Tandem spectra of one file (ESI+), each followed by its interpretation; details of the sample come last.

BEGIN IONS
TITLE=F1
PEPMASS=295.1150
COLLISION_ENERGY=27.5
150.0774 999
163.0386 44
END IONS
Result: Likely formula C11H14N6O4 ([M+H]+, ion C11H15N6O4+). Class: Purine nucleosides.
Peak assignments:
150.0774 C6H8N5+
Structure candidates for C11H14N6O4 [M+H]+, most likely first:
CNc1ncnc2c1ncn2C1OC(C(N)=O)C(O)C1O: 0.27
CNc1ncnc2c1ncn2C1OC(CN=O)C(O)C1O (in silico): 0.03
other: 0.70

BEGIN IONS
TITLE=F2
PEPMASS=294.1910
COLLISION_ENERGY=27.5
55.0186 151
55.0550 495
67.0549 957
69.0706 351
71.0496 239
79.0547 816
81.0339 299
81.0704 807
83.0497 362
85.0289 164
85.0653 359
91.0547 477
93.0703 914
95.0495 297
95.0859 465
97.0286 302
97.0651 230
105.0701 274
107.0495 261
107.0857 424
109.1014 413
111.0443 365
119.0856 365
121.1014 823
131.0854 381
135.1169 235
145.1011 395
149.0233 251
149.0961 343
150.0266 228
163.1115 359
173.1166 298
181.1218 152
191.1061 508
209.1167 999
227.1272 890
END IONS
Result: Likely formula C13H24O6 ([M+NH4]+, ion C13H28NO6+).
Peak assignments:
55.0186 C3H3O+
55.0550 C4H7+
67.0549 C5H7+
69.0706 C5H9+
71.0496 C4H7O+
79.0547 C6H7+
81.0339 C5H5O+
81.0704 C6H9+
83.0497 C5H7O+
85.0289 C4H5O2+
85.0653 C5H9O+
91.0547 C7H7+
93.0703 C7H9+
95.0495 C6H7O+
95.0859 C7H11+
97.0286 C5H5O2+
97.0651 C6H9O+
105.0701 C8H9+
107.0495 C7H7O+
107.0857 C8H11+
109.1014 C8H13+
111.0443 C6H7O2+
119.0856 C9H11+
121.1014 C9H13+
131.0854 C10H11+
135.1169 C10H15+
145.1011 C11H13+
149.0961 C10H13O+
163.1115 C11H15O+
173.1166 C9H17O3+
181.1218 C11H17O2+
191.1061 C12H15O2+
209.1167 C12H17O3+ loss of CH11NO3
227.1272 C12H19O4+ loss of CH9NO2

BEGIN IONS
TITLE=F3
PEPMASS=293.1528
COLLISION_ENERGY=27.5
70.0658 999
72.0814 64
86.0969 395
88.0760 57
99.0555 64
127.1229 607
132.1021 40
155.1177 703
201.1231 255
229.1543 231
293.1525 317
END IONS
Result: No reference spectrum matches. No confident formula. Fragments with one fitting formula: 155.1177 C8H15N2O+, 127.1229 C7H15N2+, 99.0555 C4H7N2O+, 88.0760 C4H10NO+, 86.0969 C5H12N+.

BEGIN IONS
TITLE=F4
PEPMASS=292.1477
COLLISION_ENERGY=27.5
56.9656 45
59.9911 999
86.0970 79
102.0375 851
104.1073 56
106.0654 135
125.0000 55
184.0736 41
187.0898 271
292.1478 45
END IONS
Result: Likely CC(C)N=C1SCN(c2ccccc2)C(=O)N1C(C)C (C15H21N3OS, [M+H]+). Class: Azolidines.
Peak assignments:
59.9911 CH2NS+
86.0970 C5H12N+
102.0375 C4H8NS+
104.1073 C5H14NO+
106.0654 C7H8N+
187.0898 C8H15N2OS+
292.1478 precursor
Structure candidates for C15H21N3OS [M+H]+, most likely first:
CC(C)N=C1SCN(c2ccccc2)C(=O)N1C(C)C: 0.76
other: 0.24

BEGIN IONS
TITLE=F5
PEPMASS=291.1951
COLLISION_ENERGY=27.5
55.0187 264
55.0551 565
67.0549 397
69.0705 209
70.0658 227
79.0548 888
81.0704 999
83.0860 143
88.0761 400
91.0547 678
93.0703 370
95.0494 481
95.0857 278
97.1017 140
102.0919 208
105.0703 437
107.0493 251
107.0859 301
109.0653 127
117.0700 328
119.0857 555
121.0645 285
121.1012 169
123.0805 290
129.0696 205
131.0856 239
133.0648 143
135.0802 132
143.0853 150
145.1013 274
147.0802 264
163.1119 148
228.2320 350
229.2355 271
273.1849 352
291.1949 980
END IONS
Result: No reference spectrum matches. No confident formula. Neutral losses: H2O to 273.1849. Fragments with one fitting formula: 163.1119 C11H15O+, 147.0802 C10H11O+, 145.1013 C11H13+, 143.0853 C11H11+, 135.0802 C9H11O+, 131.0856 C10H11+, 129.0696 C10H9+, 123.0805 C8H11O+, 121.1012 C9H13+, 121.0645 C8H9O+, 119.0857 C9H11+, 117.0700 C9H9+, 109.0653 C7H9O+, 107.0859 C8H11+, 107.0493 C7H7O+, 105.0703 C8H9+, 102.0919 C5H12NO+, 97.1017 C7H13+, 95.0857 C7H11+, 95.0494 C6H7O+, 93.0703 C7H9+, 91.0547 C7H7+, 88.0761 C4H10NO+, 83.0860 C6H11+, 81.0704 C6H9+, 79.0548 C6H7+, 69.0705 C5H9+.

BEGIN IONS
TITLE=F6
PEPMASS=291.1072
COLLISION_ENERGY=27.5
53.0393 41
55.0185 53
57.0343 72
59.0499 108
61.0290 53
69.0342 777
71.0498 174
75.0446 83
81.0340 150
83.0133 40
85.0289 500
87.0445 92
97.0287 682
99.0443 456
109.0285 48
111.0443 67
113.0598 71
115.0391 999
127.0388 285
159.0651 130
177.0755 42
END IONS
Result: Likely formula C12H18O8 ([M+H]+, ion C12H19O8+).
Peak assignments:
53.0393 C4H5+
55.0185 C3H3O+
57.0343 C3H5O+
59.0499 C3H7O+
61.0290 C2H5O2+
69.0342 C4H5O+
71.0498 C4H7O+
75.0446 C3H7O2+
81.0340 C5H5O+
83.0133 C4H3O2+
85.0289 C4H5O2+
87.0445 C4H7O2+
97.0287 C5H5O2+
99.0443 C5H7O2+
109.0285 C6H5O2+
111.0443 C6H7O2+
113.0598 C6H9O2+
115.0391 C5H7O3+
127.0388 C6H7O3+
159.0651 C7H11O4+
177.0755 C7H13O5+

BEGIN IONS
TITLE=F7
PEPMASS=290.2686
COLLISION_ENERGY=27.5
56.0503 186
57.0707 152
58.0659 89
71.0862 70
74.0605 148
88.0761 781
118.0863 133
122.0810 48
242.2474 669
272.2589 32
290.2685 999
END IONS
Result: Likely formula C16H35NO3 ([M+H]+, ion C16H36NO3+). Class: Organonitrogen compounds.
Peak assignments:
56.0503 C3H6N+
57.0707 C4H9+
58.0659 C3H8N+
71.0862 C5H11+
74.0605 C3H8NO+
88.0761 C4H10NO+
118.0863 C5H12NO2+
122.0810 C4H12NO3+
242.2474 C15H32NO+ loss of CH4O2
272.2589 C16H34NO2+ loss of H2O
290.2685 precursor
Structure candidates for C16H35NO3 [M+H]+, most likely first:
N,N-bis(2-hydroxyethyl)dodecan-1-amine oxide, CCCCCCCCCCCC[N+]([O-])(CCO)CCO: 0.49
other: 0.51

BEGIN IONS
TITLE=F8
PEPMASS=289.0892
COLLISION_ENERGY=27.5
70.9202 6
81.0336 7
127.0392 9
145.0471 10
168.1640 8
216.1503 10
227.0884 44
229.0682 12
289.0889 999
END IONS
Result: Ion formula probably C10H18NaO8+.
Peak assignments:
81.0336 C5H5O+
127.0392 C6H7O3+
145.0471 C4H10NaO4+
227.0884 C9H16NaO5+ loss of CH2O3
229.0682 C8H14NaO6+ loss of C2H4O2
289.0889 precursor
Structure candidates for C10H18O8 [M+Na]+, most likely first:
diethyl 2,3,4,5-tetrahydroxyhexanedioate, CCOC(=O)C(O)C(O)C(O)C(O)C(=O)OCC: 0.20
other: 0.80

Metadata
Organism listed for the study: Alsophila spinulosa
Instrument: Q Exactive
Study: Reference metabolome of Alsophila spinulosa, several tissues, redundant spectra removed
